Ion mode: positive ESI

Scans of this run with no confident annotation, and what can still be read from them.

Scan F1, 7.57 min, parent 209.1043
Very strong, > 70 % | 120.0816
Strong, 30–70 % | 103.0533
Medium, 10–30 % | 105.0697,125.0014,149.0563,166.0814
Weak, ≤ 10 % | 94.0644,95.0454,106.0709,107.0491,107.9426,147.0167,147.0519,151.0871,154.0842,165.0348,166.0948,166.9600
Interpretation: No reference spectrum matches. Candidate ion formulas, none certain: C9H13N4O2+, score 0.24.

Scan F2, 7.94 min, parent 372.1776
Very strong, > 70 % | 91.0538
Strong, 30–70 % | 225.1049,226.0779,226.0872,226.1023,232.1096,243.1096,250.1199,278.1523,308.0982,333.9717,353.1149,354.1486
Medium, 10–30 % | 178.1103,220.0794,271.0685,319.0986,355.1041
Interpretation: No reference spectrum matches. Formula: undetermined.

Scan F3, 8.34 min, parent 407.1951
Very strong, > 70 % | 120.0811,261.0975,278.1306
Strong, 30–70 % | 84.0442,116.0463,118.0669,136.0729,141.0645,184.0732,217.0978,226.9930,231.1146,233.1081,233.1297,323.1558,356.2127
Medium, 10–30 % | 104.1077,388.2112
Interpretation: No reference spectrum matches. Formula: undetermined. Fragments with one fitting formula: 104.1077 C5H14NO+.

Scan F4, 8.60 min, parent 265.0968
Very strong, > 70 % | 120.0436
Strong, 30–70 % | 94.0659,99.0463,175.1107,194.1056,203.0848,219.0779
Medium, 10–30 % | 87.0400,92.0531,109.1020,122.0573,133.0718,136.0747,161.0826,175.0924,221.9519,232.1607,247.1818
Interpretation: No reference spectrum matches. Formula: undetermined. Fragments with one fitting formula: 109.1020 C8H13+, 94.0659 C6H8N+.

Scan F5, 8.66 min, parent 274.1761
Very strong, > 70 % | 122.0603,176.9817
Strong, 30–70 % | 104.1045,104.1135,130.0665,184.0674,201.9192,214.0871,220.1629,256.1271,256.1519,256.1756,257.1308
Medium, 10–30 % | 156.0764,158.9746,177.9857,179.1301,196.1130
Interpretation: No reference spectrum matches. Formula: undetermined.

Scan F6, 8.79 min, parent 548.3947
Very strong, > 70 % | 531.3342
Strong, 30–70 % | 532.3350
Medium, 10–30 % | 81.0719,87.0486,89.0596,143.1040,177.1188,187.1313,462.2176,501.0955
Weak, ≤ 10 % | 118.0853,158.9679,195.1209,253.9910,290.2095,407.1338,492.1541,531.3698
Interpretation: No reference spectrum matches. Formula: undetermined. Fragments with one fitting formula: 118.0853 C5H12NO2+, 89.0596 C4H9O2+.

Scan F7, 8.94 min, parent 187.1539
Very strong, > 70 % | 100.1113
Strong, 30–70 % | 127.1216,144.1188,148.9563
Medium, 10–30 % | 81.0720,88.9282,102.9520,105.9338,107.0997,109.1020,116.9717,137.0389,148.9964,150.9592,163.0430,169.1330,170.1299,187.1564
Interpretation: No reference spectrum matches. Formula: undetermined. Fragments with one fitting formula: 127.1216 C7H15N2+, 100.1113 C6H14N+.

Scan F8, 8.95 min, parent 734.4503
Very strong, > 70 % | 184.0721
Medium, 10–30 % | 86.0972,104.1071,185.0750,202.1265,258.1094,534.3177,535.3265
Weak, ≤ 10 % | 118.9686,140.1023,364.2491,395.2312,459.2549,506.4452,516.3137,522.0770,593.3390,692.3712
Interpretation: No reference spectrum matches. Formula: undetermined. Fragments with one fitting formula: 104.1071 C5H14NO+, 86.0972 C5H12N+.
